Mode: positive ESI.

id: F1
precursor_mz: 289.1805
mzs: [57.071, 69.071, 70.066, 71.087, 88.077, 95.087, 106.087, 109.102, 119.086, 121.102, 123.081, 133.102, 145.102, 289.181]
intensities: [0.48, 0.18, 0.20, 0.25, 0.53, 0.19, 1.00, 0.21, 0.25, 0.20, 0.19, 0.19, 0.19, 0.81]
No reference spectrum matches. No formula scored well. Low-mass fragments fit 145.102 C11H13+, 119.086 C9H11+, 109.102 C8H13+, 88.077 C4H10NO+. RT = 11.3 min

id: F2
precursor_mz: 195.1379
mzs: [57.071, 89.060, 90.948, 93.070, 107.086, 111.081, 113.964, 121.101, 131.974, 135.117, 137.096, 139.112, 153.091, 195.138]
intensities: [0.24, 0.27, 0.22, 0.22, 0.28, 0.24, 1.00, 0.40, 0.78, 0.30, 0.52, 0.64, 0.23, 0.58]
Likely formula C12H18O2 ([M+H]+, ion C12H19O2+). RT = 11.4 min.
Annotated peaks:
- 57.071 C4H9+
- 93.070 C7H9+
- 107.086 C8H11+
- 111.081 C7H11O+
- 135.117 C10H15+
- 137.096 C9H13O+
- 139.112 C9H15O+
- 153.091 C9H13O2+
- 195.138 C12H19O2+ (precursor)

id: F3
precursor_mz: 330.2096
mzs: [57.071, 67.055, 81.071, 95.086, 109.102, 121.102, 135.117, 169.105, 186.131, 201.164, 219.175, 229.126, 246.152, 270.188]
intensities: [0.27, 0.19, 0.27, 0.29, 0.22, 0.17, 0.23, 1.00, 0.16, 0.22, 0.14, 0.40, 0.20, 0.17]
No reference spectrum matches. Formula candidates: C17H32NO3S+, score 0.78. If right, neutral C17H31NO3S, [M+H]+. If C17H32NO3S+: fragments: 246.152 C12H24NO2S+, 229.126 C12H21O2S+, 219.175 C15H23O+, 201.164 C15H21+, 186.131 C10H20NS+, 169.105 C10H17S+, 135.117 C10H15+, 109.102 C8H13+, 95.086 C7H11+, 81.071 C6H9+, 67.055 C5H7+, 57.071 C4H9+. Neutral losses: C2H4O2 to 270.188. RT = 11.6 min

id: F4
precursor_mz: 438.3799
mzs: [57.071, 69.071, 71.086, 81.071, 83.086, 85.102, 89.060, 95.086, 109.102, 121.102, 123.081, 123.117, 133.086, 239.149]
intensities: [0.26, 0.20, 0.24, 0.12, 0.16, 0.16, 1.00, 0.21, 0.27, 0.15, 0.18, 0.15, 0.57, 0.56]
Likely formula C23H48O6 ([M+NH4]+, ion C23H52NO6+). Class: Organooxygen compounds. A better scan would help confirm this. RT = 11.6 min.
Annotated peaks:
- 57.071 C4H9+
- 69.071 C5H9+
- 71.086 C5H11+
- 81.071 C6H9+
- 83.086 C6H11+
- 85.102 C6H13+
- 95.086 C7H11+
- 109.102 C8H13+
- 123.117 C9H15+
- 239.149 C10H23O6+
Ranked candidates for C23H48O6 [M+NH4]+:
- 2-[2-[2-[2-(2-tridecoxyethoxy)ethoxy]ethoxy]ethoxy]ethanol, CCCCCCCCCCCCCOCCOCCOCCOCCOCCO 0.17
- CCCCCCCCCCCC(C)OCCOCCOCCOCCOCCO (in silico) 0.04
- none of these 0.79

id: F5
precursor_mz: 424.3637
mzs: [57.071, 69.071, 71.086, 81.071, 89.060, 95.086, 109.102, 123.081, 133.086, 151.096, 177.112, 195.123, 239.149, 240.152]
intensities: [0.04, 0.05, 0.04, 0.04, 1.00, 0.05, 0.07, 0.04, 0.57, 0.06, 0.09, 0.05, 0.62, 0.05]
[M+NH4]+ of C22H46O6; probably Laureth-5, CCCCCCCCCCCCOCCOCCOCCOCCOCCO or a near isomer. Class: Organooxygen compounds. RT = 11.5 min.
Annotated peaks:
- 57.071 C4H9+
- 69.071 C5H9+
- 71.086 C5H11+
- 95.086 C7H11+
- 109.102 C8H13+
- 151.096 C6H15O4+
- 195.123 C8H19O5+
- 239.149 C10H23O6+
Ranked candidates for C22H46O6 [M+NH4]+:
- Laureth-5, CCCCCCCCCCCCOCCOCCOCCOCCOCCO 0.77
- none of these 0.23

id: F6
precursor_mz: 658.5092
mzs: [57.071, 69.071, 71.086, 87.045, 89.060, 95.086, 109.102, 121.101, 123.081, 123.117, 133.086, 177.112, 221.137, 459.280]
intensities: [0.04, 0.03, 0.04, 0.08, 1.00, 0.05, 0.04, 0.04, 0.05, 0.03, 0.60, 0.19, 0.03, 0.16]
Likely formula C33H68O11 ([M+NH4]+, ion C33H72NO11+). Class: Organooxygen compounds. RT = 11.4 min.
Annotated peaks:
- 57.071 C4H9+
- 71.086 C5H11+
- 87.045 C4H7O2+
- 89.060 C4H9O2+
- 95.086 C7H11+
- 109.102 C8H13+
- 177.112 C8H17O4+
- 459.280 C20H43O11+
Ranked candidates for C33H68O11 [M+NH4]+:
- C13-Alcohol-10-ethoxylate, CCCCCCCCCCCCCOCCOCCOCCOCCOCCOCCOCCOCCOCCOCCO 0.22
- CCCCCCCCCCCC(C)OCCOCCOCCOCCOCCOCCOCCOCCOCCOCCO 0.20
- CC(C)CCCCCCCCCCOCCOCCOCCOCCOCCOCCOCCOCCOCCOCCO 0.05
- none of these 0.53

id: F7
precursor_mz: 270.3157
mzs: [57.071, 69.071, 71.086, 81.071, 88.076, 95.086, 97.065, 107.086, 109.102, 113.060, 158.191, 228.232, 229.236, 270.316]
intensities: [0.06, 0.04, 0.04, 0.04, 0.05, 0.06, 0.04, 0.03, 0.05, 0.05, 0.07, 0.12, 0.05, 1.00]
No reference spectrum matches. No formula scored well. Low-mass fragments fit 158.191 C10H24N+. RT = 11.3 min

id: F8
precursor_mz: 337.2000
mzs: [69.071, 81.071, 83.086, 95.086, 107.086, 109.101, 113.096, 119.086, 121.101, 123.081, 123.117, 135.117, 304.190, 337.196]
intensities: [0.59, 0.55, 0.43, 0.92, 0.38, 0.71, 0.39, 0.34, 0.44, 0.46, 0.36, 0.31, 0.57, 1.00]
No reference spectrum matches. Formula candidates: C19H29O5+, score 0.36. Low-mass fragments fit 135.117 C10H15+, 123.117 C9H15+, 119.086 C9H11+, 113.096 C7H13O+, 109.101 C8H13+, 107.086 C8H11+, 95.086 C7H11+, 83.086 C6H11+, 81.071 C6H9+, 69.071 C5H9+. RT = 11.3 min

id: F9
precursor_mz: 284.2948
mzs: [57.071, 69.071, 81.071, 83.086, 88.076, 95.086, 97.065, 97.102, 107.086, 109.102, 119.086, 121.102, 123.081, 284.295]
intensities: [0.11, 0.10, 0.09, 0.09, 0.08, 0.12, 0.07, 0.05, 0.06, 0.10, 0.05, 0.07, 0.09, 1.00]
Likely formula C18H37NO ([M+H]+, ion C18H38NO+). RT = 11.6 min.
Annotated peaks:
- 57.071 C4H9+
- 69.071 C5H9+
- 81.071 C6H9+
- 83.086 C6H11+
- 88.076 C4H10NO+
- 95.086 C7H11+
- 97.065 C6H9O+
- 97.102 C7H13+
- 107.086 C8H11+
- 109.102 C8H13+
- 284.295 C18H38NO+ (precursor)

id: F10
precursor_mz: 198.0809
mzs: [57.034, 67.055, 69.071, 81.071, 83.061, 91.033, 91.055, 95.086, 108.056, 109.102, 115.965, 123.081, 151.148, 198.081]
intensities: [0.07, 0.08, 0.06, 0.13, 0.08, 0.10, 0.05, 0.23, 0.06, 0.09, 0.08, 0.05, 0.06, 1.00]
Likely formula C7H11N5S ([M+H]+, ion C7H12N5S+). RT = 11.3 min.
Annotated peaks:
- 83.061 C4H7N2+
- 91.033 C2H7N2S+
- 108.056 C5H6N3+
- 198.081 C7H12N5S+ (precursor)
Ranked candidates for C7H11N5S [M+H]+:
- 2-N-cyclopropyl-6-methylsulfanyl-1,3,5-triazine-2,4-diamine, CSc1nc(N)nc(NC2CC2)n1 0.46
- 6-methylsulfanyl-2-N-prop-2-enyl-1,3,5-triazine-2,4-diamine, C=CCNc1nc(N)nc(SC)n1 0.07
- none of these 0.47

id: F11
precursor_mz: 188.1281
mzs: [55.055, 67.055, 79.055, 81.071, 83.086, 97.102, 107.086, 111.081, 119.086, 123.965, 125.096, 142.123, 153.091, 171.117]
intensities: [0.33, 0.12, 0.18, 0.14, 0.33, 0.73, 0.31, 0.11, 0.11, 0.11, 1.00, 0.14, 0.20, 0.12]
Likely formula C9H14O3 ([M+NH4]+, ion C9H18NO3+). RT = 11.5 min.
Annotated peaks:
- 55.055 C4H7+
- 67.055 C5H7+
- 79.055 C6H7+
- 81.071 C6H9+
- 83.086 C6H11+
- 97.102 C7H13+
- 107.086 C8H11+
- 111.081 C7H11O+
- 125.096 C8H13O+
- 153.091 C9H13O2+

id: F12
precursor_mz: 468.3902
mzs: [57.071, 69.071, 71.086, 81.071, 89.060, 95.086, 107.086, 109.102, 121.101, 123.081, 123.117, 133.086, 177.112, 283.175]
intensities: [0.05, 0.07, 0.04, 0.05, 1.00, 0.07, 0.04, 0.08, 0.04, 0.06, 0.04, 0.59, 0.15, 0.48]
Likely formula C24H50O7 ([M+NH4]+, ion C24H54NO7+). Class: Organooxygen compounds. RT = 11.2 min.
Annotated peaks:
- 57.071 C4H9+
- 69.071 C5H9+
- 71.086 C5H11+
- 81.071 C6H9+
- 95.086 C7H11+
- 107.086 C8H11+
- 109.102 C8H13+
- 283.175 C12H27O7+
Ranked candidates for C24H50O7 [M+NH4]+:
- Hexaethylene glycol monododecyl ether, CCCCCCCCCCCCOCCOCCOCCOCCOCCOCCO 0.38
- CCCCCCCCCCC(C)OCCOCCOCCOCCOCCOCCO (in silico) 0.05
- none of these 0.57

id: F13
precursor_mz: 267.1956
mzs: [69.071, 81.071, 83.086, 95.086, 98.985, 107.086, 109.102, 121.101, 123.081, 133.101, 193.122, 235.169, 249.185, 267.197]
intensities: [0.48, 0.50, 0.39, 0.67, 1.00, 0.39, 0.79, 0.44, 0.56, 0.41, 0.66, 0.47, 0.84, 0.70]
Composition C16H27O3+; not identified further. May be an in-source fragment. RT = 11.5 min.
Annotated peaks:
- 69.071 C5H9+
- 81.071 C6H9+
- 83.086 C6H11+
- 95.086 C7H11+
- 107.086 C8H11+
- 109.102 C8H13+
- 193.122 C12H17O2+
- 235.169 C15H23O2+
- 249.185 C16H25O2+
- 267.197 C16H27O3+ (precursor)

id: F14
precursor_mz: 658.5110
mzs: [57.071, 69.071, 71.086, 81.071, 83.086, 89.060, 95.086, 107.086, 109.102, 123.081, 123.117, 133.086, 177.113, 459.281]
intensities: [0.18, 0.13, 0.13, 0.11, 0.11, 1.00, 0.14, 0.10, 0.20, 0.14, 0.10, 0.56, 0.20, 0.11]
Tentatively C13-Alcohol-10-ethoxylate, CCCCCCCCCCCCCOCCOCCOCCOCCOCCOCCOCCOCCOCCOCCO or a related isomer (C33H68O11, [M+NH4]+). RT = 11.6 min.
Annotated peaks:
- 57.071 C4H9+
- 69.071 C5H9+
- 71.086 C5H11+
- 81.071 C6H9+
- 83.086 C6H11+
- 89.060 C4H9O2+
- 95.086 C7H11+
- 107.086 C8H11+
- 109.102 C8H13+
- 123.117 C9H15+
- 177.113 C8H17O4+
- 459.281 C20H43O11+
Ranked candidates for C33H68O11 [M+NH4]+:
- C13-Alcohol-10-ethoxylate, CCCCCCCCCCCCCOCCOCCOCCOCCOCCOCCOCCOCCOCCOCCO 0.38
- CCCCCCCCCCCCOCCOCCOCCOCCOCCOCCOCCOCCOCCOCCCO 0.04
- CC(C)CCCCCCCCCCOCCOCCOCCOCCOCCOCCOCCOCCOCCOCCO 0.04
- CCCCCCCCCCCCOCCOCCCOCCOCCOCCOCCOCCOCCOCCOCCO 0.03
- none of these 0.51

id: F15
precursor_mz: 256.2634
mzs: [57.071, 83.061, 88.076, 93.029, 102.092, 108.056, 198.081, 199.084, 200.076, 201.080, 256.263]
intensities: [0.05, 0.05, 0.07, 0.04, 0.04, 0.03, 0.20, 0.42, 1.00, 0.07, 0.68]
Best ion formula, uncertain: C16H34NO+. A better scan would help confirm this. Some main peaks are unassigned, so the spectrum may be mixed. RT = 11.5 min

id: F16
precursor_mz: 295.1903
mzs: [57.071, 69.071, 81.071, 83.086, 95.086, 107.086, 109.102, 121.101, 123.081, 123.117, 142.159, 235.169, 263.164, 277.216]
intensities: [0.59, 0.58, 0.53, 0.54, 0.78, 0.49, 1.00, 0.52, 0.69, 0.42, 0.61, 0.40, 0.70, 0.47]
Likely formula C17H26O4 ([M+H]+, ion C17H27O4+). RT = 11.5 min.
Annotated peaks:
- 57.071 C4H9+
- 69.071 C5H9+
- 81.071 C6H9+
- 83.086 C6H11+
- 95.086 C7H11+
- 107.086 C8H11+
- 109.102 C8H13+
- 123.117 C9H15+
- 235.169 C15H23O2+
- 263.164 C16H23O3+

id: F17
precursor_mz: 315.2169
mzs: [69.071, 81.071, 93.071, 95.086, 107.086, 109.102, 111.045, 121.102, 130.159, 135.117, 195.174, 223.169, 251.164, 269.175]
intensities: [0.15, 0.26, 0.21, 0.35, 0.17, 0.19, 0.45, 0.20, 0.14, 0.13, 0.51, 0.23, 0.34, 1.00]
Likely formula C17H30O5 ([M+H]+, ion C17H31O5+). RT = 11.5 min.
Annotated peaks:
- 69.071 C5H9+
- 81.071 C6H9+
- 93.071 C7H9+
- 95.086 C7H11+
- 107.086 C8H11+
- 109.102 C8H13+
- 111.045 C6H7O2+
- 135.117 C10H15+
- 195.174 C13H23O+
- 223.169 C14H23O2+
- 251.164 C15H23O3+
- 269.175 C15H25O4+

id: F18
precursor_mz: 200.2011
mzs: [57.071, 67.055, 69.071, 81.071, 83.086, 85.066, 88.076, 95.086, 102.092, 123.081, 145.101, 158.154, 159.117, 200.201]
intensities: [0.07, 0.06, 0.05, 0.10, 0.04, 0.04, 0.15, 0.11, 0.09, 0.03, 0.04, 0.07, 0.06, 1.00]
Likely formula C12H25NO ([M+H]+, ion C12H26NO+). RT = 11.6 min.
Annotated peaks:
- 57.071 C4H9+
- 67.055 C5H7+
- 69.071 C5H9+
- 81.071 C6H9+
- 83.086 C6H11+
- 85.066 C5H9O+
- 88.076 C4H10NO+
- 95.086 C7H11+
- 102.092 C5H12NO+
- 158.154 C9H20NO+
- 200.201 C12H26NO+ (precursor)

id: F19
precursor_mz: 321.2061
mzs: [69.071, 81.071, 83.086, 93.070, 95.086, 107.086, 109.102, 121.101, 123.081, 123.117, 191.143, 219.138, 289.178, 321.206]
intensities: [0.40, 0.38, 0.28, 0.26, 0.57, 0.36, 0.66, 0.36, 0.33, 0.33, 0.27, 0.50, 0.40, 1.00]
Likely formula C19H28O4 ([M+H]+, ion C19H29O4+). RT = 11.5 min.
Annotated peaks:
- 69.071 C5H9+
- 81.071 C6H9+
- 83.086 C6H11+
- 93.070 C7H9+
- 95.086 C7H11+
- 107.086 C8H11+
- 109.102 C8H13+
- 123.117 C9H15+
- 191.143 C13H19O+
- 219.138 C14H19O2+
- 321.206 C19H29O4+ (precursor)

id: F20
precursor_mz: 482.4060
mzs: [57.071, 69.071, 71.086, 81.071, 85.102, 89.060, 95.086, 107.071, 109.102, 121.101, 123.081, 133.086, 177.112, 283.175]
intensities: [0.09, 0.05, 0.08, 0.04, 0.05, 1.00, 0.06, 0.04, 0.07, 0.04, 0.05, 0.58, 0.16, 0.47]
Likely formula C25H52O7 ([M+NH4]+, ion C25H56NO7+). Class: Organooxygen compounds. RT = 11.6 min.
Annotated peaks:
- 57.071 C4H9+
- 69.071 C5H9+
- 71.086 C5H11+
- 81.071 C6H9+
- 85.102 C6H13+
- 95.086 C7H11+
- 107.071 C4H11O3+
- 109.102 C8H13+
- 283.175 C12H27O7+
Ranked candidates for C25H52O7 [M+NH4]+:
- CCCCCCCCCCCCCOCCOCCOCCOCCOCCOCCO 0.28
- CCCCCCCCCCCC(C)OCCOCCOCCOCCOCCOCCO (in silico) 0.06
- none of these 0.66

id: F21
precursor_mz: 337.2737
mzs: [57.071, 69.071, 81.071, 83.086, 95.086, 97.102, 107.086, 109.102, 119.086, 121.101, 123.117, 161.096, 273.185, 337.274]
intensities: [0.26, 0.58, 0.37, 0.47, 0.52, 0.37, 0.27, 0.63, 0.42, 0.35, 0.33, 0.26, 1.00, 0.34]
Best ion formula, uncertain: C21H37O3+. RT = 11.6 min.
Annotated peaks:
- 57.071 C4H9+
- 69.071 C5H9+
- 81.071 C6H9+
- 83.086 C6H11+
- 95.086 C7H11+
- 97.102 C7H13+
- 107.086 C8H11+
- 109.102 C8H13+
- 119.086 C9H11+
- 123.117 C9H15+
- 161.096 C11H13O+
- 337.274 C21H37O3+ (precursor)

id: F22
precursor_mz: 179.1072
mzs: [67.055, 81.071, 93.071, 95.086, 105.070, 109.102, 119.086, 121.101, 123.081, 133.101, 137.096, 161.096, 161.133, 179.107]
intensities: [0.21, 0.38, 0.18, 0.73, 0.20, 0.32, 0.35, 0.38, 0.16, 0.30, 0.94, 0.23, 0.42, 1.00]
Likely formula C11H14O2 ([M+H]+, ion C11H15O2+). Class: Organooxygen compounds. RT = 11.3 min.
Annotated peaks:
- 67.055 C5H7+
- 81.071 C6H9+
- 93.071 C7H9+
- 95.086 C7H11+
- 105.070 C8H9+
- 109.102 C8H13+
- 119.086 C9H11+
- 137.096 C9H13O+
- 161.096 C11H13O+
- 179.107 C11H15O2+ (precursor)
Ranked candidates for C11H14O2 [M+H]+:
- 3-acetyl-2,4,4-trimethylcyclohexa-2,5-dien-1-one, CC(=O)C1=C(C)C(=O)C=CC1(C)C 0.16
- 2,6-dimethyl-6-(2-oxopropyl)cyclohexa-2,4-dien-1-one, CC(=O)CC1(C)C=CC=C(C)C1=O 0.10
- 5-acetyl-4,6,6-trimethylcyclohexa-2,4-dien-1-one, CC(=O)C1=C(C)C=CC(=O)C1(C)C 0.07
- none of these 0.67

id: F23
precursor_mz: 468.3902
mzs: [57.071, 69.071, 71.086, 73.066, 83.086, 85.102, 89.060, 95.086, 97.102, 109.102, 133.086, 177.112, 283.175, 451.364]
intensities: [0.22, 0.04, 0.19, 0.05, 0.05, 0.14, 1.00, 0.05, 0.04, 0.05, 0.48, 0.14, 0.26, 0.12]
Tentatively Hexaethylene glycol monododecyl ether, CCCCCCCCCCCCOCCOCCOCCOCCOCCOCCO or a related isomer (C24H50O7, [M+NH4]+). Class: Organooxygen compounds. RT = 11.6 min.
Annotated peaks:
- 57.071 C4H9+
- 69.071 C5H9+
- 71.086 C5H11+
- 73.066 C4H9O+
- 83.086 C6H11+
- 85.102 C6H13+
- 95.086 C7H11+
- 109.102 C8H13+
- 283.175 C12H27O7+
- 451.364 C24H51O7+
Ranked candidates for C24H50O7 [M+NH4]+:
- Hexaethylene glycol monododecyl ether, CCCCCCCCCCCCOCCOCCOCCOCCOCCOCCO 0.55
- none of these 0.45

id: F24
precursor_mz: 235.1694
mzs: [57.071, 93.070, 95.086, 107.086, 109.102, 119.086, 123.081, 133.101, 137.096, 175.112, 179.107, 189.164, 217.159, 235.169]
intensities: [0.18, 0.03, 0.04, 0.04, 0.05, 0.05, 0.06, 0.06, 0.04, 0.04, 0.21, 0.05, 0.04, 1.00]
Likely formula C15H22O2 ([M+H]+, ion C15H23O2+). RT = 11.6 min.
Annotated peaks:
- 57.071 C4H9+
- 93.070 C7H9+
- 95.086 C7H11+
- 107.086 C8H11+
- 109.102 C8H13+
- 119.086 C9H11+
- 137.096 C9H13O+
- 175.112 C12H15O+
- 179.107 C11H15O2+
- 189.164 C14H21+
- 217.159 C15H21O+
- 235.169 C15H23O2+ (precursor)

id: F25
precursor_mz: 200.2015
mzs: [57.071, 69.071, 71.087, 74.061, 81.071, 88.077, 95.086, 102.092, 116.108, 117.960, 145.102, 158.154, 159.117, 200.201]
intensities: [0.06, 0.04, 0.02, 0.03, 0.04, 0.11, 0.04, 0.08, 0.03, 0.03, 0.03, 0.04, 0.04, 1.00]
Likely formula C12H25NO ([M+H]+, ion C12H26NO+). RT = 11.2 min.
Annotated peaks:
- 57.071 C4H9+
- 69.071 C5H9+
- 71.087 C5H11+
- 74.061 C3H8NO+
- 81.071 C6H9+
- 88.077 C4H10NO+
- 95.086 C7H11+
- 102.092 C5H12NO+
- 116.108 C6H14NO+
- 158.154 C9H20NO+
- 200.201 C12H26NO+ (precursor)

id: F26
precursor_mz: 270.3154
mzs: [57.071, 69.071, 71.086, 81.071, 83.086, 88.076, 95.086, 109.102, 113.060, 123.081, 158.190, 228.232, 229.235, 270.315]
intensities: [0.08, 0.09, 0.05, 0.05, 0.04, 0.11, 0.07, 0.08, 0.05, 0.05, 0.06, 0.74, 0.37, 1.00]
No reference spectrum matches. No formula scored well. Low-mass fragments fit 158.190 C10H24N+, 71.086 C5H11+. RT = 11.5 min

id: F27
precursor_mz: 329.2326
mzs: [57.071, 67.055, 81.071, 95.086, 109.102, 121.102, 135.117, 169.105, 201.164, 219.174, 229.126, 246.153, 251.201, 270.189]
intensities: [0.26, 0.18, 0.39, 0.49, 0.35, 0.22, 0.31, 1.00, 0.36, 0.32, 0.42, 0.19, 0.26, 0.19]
Likely formula C18H32O5 ([M+H]+, ion C18H33O5+). A better scan would help confirm this. RT = 11.5 min.
Annotated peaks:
- 57.071 C4H9+
- 67.055 C5H7+
- 81.071 C6H9+
- 95.086 C7H11+
- 109.102 C8H13+
- 135.117 C10H15+
- 201.164 C15H21+
- 219.174 C15H23O+
- 251.201 C16H27O2+

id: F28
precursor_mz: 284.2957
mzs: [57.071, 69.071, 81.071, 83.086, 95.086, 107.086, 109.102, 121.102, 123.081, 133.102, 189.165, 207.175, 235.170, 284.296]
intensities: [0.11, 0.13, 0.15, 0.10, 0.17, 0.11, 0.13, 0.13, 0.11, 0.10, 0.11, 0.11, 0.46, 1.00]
Composition C18H38NO+; not identified further. RT = 11.2 min.
Annotated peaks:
- 57.071 C4H9+
- 69.071 C5H9+
- 81.071 C6H9+
- 83.086 C6H11+
- 95.086 C7H11+
- 107.086 C8H11+
- 109.102 C8H13+
- 284.296 C18H38NO+ (precursor)

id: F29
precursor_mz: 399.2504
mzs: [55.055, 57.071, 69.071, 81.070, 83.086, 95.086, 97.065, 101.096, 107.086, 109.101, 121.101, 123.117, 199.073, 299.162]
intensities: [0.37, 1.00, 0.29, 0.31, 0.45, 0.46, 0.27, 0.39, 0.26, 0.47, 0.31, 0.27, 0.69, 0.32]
Tentatively Tri(butoxyethyl)phosphate, CCCCOCCOP(=O)(OCCOCCCC)OCCOCCCC (C18H39O7P, [M+H]+). A better scan would help confirm this. RT = 11.4 min.
Annotated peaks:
- 55.055 C4H7+
- 57.071 C4H9+
- 69.071 C5H9+
- 81.070 C6H9+
- 83.086 C6H11+
- 95.086 C7H11+
- 97.065 C6H9O+
- 101.096 C6H13O+
- 107.086 C8H11+
- 109.101 C8H13+
- 123.117 C9H15+
- 199.073 C6H16O5P+
- 299.162 C12H28O6P+
Ranked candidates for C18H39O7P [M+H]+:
- Tri(butoxyethyl)phosphate, CCCCOCCOP(=O)(OCCOCCCC)OCCOCCCC 0.64
- tris[2-(2-methylpropoxy)ethyl] phosphate, CC(C)COCCOP(=O)(OCCOCC(C)C)OCCOCC(C)C 0.03
- tris(2-butan-2-yloxyethyl) phosphate, CCC(C)OCCOP(=O)(OCCOC(C)CC)OCCOC(C)CC 0.03
- none of these 0.30

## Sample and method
Source given for the study: environmental samples
Extract: PPL solid-phase extraction
Material: algae extract 15% in marine DOM
Method: laboratory 12
Dataset: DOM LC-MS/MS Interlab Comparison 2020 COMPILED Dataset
